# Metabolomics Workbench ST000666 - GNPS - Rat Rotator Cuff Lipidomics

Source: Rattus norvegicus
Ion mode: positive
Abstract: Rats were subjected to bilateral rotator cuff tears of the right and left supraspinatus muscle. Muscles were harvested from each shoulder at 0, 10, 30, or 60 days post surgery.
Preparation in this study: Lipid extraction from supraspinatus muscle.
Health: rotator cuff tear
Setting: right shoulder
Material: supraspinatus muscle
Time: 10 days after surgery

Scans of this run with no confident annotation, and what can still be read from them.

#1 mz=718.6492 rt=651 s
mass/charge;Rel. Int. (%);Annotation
161.1317;2;
163.1127;3;
165.0908;14;C10H13O2+
177.0894;3;
191.1071;3;
195.0363;2;
205.1228;3;
369.3501;32;C27H45+
371.0574;4;
401.3434;3;
411.3630;2;
429.3716;100;C29H49O2+
718.6477;10;C49H84NO2+ (precursor)
ID: Likely the lipid CE 22:4 (C49H80O2, [M+NH4]+). (p = 0.76)

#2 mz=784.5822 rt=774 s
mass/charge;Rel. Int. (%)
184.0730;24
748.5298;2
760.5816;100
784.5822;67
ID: Ion formula probably C44H83NO8P+.

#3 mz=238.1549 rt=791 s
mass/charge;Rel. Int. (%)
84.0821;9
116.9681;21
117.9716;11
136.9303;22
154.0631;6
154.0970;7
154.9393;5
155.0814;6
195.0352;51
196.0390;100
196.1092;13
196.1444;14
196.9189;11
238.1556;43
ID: Ion formula probably C12H20N3O2+. This ion alone may not settle the call. Some main peaks are unassigned, so the spectrum may be mixed.

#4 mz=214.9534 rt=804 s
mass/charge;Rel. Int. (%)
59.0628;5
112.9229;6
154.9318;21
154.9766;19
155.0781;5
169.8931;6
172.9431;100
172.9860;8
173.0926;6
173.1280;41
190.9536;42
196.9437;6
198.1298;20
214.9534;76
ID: Reads as inorganic or metal-containing ion. (p = 0.80)

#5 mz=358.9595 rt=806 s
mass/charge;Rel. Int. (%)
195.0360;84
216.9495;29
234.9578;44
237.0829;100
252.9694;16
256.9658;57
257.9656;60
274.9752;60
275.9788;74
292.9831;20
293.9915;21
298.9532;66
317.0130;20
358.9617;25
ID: Reads as inorganic or metal-containing ion. (p = 0.65)

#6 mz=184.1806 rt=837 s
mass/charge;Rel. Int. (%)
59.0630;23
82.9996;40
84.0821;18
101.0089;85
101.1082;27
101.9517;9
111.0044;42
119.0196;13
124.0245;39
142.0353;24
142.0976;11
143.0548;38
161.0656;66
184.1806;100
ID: Ion formula probably C10H22N3+. The call may need more than this one scan. Some main peaks are unassigned, so the spectrum may be mixed.
